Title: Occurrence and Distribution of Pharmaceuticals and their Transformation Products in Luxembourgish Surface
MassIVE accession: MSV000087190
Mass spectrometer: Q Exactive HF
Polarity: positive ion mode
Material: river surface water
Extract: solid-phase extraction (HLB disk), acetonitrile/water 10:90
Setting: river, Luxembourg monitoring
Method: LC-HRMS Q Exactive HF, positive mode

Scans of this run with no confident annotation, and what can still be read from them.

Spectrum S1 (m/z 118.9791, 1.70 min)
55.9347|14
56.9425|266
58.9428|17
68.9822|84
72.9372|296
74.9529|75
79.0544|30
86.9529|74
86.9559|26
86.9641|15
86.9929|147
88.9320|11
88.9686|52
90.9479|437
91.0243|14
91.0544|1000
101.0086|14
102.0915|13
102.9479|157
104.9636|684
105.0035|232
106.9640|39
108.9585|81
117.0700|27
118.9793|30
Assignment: Likely iron adduct ion: FeC2H7O2+. A better scan would help confirm this. Estimated probability 0.95.

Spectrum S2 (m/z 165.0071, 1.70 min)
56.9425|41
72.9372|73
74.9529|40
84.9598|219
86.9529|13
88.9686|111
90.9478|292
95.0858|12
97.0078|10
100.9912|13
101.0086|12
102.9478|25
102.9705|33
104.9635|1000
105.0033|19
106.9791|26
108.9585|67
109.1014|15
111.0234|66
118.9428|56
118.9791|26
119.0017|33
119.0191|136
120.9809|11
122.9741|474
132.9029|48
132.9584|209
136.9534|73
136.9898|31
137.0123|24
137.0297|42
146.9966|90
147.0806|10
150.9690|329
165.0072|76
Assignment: Reads as inorganic or metal-containing ion. Estimated probability 0.80.

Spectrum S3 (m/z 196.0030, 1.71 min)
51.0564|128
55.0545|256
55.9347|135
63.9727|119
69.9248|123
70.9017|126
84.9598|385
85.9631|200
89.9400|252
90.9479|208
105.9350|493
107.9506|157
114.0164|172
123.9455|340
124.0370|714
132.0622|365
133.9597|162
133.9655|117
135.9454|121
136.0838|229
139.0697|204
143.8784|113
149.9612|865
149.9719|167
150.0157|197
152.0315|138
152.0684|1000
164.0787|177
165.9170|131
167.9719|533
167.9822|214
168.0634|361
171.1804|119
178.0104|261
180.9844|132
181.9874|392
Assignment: Likely iron adduct ion: FeC4H12O5+. Estimated probability 0.97.

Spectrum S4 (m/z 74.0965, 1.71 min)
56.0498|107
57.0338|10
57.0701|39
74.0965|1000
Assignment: Ion formula C4H12N+; adduct and structure open.

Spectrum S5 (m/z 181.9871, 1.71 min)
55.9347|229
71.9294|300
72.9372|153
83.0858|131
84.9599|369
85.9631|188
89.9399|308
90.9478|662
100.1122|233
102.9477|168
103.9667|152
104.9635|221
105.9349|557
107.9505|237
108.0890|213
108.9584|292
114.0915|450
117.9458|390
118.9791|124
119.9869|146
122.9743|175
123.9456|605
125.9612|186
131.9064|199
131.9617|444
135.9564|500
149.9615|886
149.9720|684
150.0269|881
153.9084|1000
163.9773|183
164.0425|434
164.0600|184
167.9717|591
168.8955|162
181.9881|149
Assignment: Likely iron adduct ion: FeC3H10O5+. Estimated probability 0.97.

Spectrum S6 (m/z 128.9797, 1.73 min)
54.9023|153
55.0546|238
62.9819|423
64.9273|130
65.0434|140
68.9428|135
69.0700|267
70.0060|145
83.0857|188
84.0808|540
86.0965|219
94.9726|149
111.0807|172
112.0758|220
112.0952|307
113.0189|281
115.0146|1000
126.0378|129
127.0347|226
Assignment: Formula: undetermined. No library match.

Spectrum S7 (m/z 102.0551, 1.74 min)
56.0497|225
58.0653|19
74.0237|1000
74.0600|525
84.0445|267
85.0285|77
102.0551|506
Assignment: [M+H]+ of C4H7NO2, probably Homoserine lactone, NC1CCOC1=O. Class: Carboxylic acids and derivatives. Estimated probability 0.76.
Peak formulas, by exact mass: 102.0551 C4H8NO2+ precursor; 85.0285 C4H5O2+ loss of NH3; 84.0445 C4H6NO+ loss of H2O; 74.0600 C3H8NO+ loss of CO; 74.0237 C2H4NO2+ loss of C2H4; 56.0497 C3H6N+ loss of CH2O2
Chance of each structure for C4H7NO2 [M+H]+: Homoserine lactone, NC1CCOC1=O: 0.76; not listed: 0.24

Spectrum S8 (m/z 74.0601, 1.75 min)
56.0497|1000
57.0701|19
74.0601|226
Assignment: Ion formula C3H8NO+; adduct and structure open. Possibly formed in the source. Estimated probability 1.00.
Peak formulas, by exact mass: 74.0601 C3H8NO+ precursor; 56.0497 C3H6N+ loss of H2O

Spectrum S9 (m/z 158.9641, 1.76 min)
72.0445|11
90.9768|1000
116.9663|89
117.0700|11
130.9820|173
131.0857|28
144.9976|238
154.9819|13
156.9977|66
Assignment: Reads as inorganic or metal-containing ion. Estimated probability 0.80.

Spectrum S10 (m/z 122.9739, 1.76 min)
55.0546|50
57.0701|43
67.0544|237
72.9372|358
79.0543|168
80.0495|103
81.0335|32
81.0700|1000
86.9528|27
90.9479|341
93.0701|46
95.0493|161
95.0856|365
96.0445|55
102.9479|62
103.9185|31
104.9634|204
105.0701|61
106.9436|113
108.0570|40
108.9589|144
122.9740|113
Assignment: Precursor loses H2O to 104.9634, CH4O to 90.9479. Formula: undetermined. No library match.

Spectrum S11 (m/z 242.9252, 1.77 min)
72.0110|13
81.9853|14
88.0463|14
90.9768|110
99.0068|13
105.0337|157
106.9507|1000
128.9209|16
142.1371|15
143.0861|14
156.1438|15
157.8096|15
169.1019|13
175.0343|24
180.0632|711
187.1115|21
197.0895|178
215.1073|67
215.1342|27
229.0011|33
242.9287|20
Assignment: Likely salt cluster ion: C3HO4F3Na2K+. A better scan would help confirm this. Estimated probability 0.93.

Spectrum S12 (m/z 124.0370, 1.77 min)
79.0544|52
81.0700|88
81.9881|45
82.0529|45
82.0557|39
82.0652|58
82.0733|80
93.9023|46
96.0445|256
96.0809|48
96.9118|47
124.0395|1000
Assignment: Formula: undetermined. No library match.

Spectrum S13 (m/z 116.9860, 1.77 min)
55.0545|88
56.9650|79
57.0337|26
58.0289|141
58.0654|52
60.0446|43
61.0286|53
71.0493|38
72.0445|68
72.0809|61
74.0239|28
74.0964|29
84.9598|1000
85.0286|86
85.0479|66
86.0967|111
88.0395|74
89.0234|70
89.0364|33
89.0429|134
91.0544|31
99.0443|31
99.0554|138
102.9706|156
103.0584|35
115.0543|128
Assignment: Likely calcium adduct ion: CaC2H5O3+. A better scan would help confirm this. Estimated probability 0.67.

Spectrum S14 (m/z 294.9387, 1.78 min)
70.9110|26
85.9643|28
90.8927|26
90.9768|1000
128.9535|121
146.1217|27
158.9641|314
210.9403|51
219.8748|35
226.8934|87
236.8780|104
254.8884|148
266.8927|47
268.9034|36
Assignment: Reads as inorganic or metal-containing ion. A better scan would help confirm this. Estimated probability 0.78.

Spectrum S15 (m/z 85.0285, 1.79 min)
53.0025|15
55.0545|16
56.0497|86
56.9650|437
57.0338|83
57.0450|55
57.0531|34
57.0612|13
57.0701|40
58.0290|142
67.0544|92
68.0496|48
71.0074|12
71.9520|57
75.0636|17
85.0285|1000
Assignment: Tentative composition C4H5O2+.

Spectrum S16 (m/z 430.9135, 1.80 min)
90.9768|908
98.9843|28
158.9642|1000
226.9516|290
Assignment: Reads as inorganic or metal-containing ion. Estimated probability 0.80.
